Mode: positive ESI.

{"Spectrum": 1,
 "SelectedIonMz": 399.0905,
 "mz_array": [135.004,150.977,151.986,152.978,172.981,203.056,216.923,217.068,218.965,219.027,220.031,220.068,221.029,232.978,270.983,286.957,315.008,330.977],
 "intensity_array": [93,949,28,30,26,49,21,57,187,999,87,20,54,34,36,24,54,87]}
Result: Ion formula probably C15H20NaO11+. Some main peaks are unassigned, so the spectrum may be mixed. Retention time: 0.3 min.

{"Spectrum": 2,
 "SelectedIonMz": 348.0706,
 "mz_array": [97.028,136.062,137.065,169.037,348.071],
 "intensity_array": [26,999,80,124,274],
 "assignment": ["","C5H6N5+ protonated adenine","","C5H5N4O3+","precursor"]}
Result: Likely adenosine 5'-monophosphate, Nc1ncnc2c1ncn2C1OC(COP(=O)(O)O)C(O)C1O (C10H14N5O7P, [M+H]+). Class: Purine nucleotides. (p = 0.78). Retention time: 0.4 min.
Possible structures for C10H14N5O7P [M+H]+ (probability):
  adenosine 5'-monophosphate, Nc1ncnc2c1ncn2C1OC(COP(=O)(O)O)C(O)C1O 78%
  2'-Adenylic acid, Nc1ncnc2c1ncn2C1OC(CO)C(O)C1OP(=O)(O)O 5%
  3'-AMP, Nc1ncnc2c1ncn2C1OC(CO)C(OP(=O)(O)O)C1O 4%
  7-(5-O-phosphono-ribofuranosyl)-7H-purin-2-amine, N=c1nc2ncn(C3OC(COP(=O)(O)O)C(O)C3O)c2c[nH]1 3%
  something else 10%

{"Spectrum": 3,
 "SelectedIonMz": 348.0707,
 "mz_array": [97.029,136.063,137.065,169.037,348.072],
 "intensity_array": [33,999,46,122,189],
 "assignment": ["","C5H6N5+ protonated adenine","","C5H5N4O3+","precursor"]}
Result: Likely adenosine 5'-monophosphate, Nc1ncnc2c1ncn2C1OC(COP(=O)(O)O)C(O)C1O (C10H14N5O7P, [M+H]+). Class: Purine nucleotides. (p = 0.78). Retention time: 0.4 min.
Possible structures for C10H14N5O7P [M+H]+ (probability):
  adenosine 5'-monophosphate, Nc1ncnc2c1ncn2C1OC(COP(=O)(O)O)C(O)C1O 78%
  2'-Adenylic acid, Nc1ncnc2c1ncn2C1OC(CO)C(O)C1OP(=O)(O)O 5%
  3'-AMP, Nc1ncnc2c1ncn2C1OC(CO)C(OP(=O)(O)O)C1O 4%
  7-(5-O-phosphono-ribofuranosyl)-7H-purin-2-amine, N=c1nc2ncn(C3OC(COP(=O)(O)O)C(O)C3O)c2c[nH]1 3%
  something else 10%

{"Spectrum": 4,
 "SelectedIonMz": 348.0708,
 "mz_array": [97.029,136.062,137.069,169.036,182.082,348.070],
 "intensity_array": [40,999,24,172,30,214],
 "assignment": ["C5H5O2+","C5H6N5+ protonated adenine","","","","precursor"]}
Result: Likely adenosine 5'-monophosphate, Nc1ncnc2c1ncn2C1OC(COP(=O)(O)O)C(O)C1O (C10H14N5O7P, [M+H]+). Class: Purine nucleotides. (p = 0.78). Retention time: 0.5 min.
Possible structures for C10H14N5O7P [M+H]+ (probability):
  adenosine 5'-monophosphate, Nc1ncnc2c1ncn2C1OC(COP(=O)(O)O)C(O)C1O 78%
  2'-Adenylic acid, Nc1ncnc2c1ncn2C1OC(CO)C(O)C1OP(=O)(O)O 5%
  3'-AMP, Nc1ncnc2c1ncn2C1OC(CO)C(OP(=O)(O)O)C1O 4%
  7-(5-O-phosphono-ribofuranosyl)-7H-purin-2-amine, N=c1nc2ncn(C3OC(COP(=O)(O)O)C(O)C3O)c2c[nH]1 3%
  something else 10%

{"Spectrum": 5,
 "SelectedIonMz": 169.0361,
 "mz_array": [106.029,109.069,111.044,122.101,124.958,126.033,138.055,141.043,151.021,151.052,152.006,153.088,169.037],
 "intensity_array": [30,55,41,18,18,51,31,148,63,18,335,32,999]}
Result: Ion formula C5H5N4O3+; adduct and structure open. Retention time: 0.5 min.

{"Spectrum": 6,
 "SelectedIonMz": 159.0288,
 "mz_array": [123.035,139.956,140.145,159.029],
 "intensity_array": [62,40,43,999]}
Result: Ion formula probably C6H7O5+. Retention time: 0.5 min.

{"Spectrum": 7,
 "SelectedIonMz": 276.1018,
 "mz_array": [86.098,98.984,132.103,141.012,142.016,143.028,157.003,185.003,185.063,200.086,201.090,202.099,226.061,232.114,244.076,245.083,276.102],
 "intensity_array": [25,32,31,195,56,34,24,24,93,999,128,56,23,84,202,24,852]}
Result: Losses from the precursor: CH4O to 244.076. Formula candidates: C10H18N3O4S+ 0.16. Retention time: 0.6 min.

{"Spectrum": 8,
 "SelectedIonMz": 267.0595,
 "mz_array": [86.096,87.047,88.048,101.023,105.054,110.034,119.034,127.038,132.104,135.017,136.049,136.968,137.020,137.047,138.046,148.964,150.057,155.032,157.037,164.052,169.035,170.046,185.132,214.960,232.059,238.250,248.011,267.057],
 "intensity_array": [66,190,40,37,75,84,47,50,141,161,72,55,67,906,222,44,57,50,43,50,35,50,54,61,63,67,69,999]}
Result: Losses from the precursor: C5H8O4 to 135.017. Retention time: 0.6 min.

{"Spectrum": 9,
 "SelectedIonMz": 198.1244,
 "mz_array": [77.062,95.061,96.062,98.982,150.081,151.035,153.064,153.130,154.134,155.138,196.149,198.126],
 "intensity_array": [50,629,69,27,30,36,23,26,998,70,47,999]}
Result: Small ions: 154.134 C8H16N3+, 95.061 C5H7N2+. Formula candidates: C9H16N3O2+ 0.12. Retention time: 0.6 min.

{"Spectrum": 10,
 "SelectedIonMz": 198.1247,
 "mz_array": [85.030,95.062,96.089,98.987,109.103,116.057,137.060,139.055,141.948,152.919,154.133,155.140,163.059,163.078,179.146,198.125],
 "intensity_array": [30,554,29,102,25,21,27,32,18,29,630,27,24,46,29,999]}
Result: Ion formula probably C9H16N3O2+. This spectrum alone may not be enough to confirm it. Retention time: 0.6 min.

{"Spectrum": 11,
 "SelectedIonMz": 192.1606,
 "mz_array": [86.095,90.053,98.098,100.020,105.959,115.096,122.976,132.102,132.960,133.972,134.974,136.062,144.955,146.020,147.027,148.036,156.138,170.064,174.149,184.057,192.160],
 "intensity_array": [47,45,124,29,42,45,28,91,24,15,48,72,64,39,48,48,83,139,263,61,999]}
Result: Ion formula probably C9H22NO3+. A better scan would help confirm this. Retention time: 0.6 min.

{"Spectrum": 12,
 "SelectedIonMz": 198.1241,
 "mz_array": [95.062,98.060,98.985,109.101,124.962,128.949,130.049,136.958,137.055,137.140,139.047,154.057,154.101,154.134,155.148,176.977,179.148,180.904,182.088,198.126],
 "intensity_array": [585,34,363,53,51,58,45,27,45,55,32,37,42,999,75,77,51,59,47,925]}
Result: Losses from the precursor: CO2 to 154.134. Small ions: 154.134 C8H16N3+, 109.101 C8H13+. Retention time: 0.7 min.

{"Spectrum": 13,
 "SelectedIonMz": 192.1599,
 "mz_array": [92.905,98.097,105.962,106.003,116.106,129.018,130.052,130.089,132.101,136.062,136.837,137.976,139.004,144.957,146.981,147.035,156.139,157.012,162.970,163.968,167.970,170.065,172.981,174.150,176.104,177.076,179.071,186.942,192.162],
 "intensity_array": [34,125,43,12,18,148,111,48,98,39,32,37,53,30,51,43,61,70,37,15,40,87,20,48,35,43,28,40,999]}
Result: Ion formula probably C9H22NO3+. Retention time: 0.7 min.

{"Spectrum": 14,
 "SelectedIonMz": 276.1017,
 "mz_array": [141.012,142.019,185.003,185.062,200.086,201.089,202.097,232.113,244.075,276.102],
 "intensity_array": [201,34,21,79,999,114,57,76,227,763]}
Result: Formula candidates: C10H18N3O4S+ 0.59. The first would be C10H17N3O4S as [M+H]+. If C10H18N3O4S+: peaks explained: 244.075 C9H14N3O3S+, 232.113 C9H18N3O2S+, 200.086 C8H14N3OS+, 141.012 C5H5N2OS+. Retention time: 0.7 min.

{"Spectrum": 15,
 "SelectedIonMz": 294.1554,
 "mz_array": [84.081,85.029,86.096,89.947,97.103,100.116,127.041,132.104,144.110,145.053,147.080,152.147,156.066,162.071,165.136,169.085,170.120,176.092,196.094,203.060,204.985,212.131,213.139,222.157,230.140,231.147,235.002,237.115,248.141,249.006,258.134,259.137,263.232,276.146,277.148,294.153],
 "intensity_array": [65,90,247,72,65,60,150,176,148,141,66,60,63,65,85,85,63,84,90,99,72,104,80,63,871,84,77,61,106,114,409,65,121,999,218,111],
 "assignment": ["C5H10N+","C4H5O2+","C5H12N+","","","","","","","C9H7NO+•","C10H11O+","","C7H10NO3+","","","","","C7H14NO4+","","","","","","","C11H20NO4+","","","","","","C12H20NO5+","","","C12H22NO6+","",""]}
Result: Ion C12H24NO7+, likely [M+H]+ of C12H23NO7; structure open. (p = 0.76). Retention time: 0.7 min.

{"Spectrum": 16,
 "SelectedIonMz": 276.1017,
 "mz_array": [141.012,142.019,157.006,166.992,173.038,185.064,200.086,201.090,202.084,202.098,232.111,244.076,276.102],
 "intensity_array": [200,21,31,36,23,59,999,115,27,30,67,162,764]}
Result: Losses from the precursor: CH4O to 244.076. Formula candidates: C10H18N3O4S+ 0.43. Retention time: 0.7 min.

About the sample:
Sample origin: Mus musculus
Mass spectrometer: maXis 4G
Preparation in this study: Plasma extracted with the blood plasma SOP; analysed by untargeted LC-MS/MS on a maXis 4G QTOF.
Group: germ-free mouse
Study: Nobel twin study blood plasma
Repository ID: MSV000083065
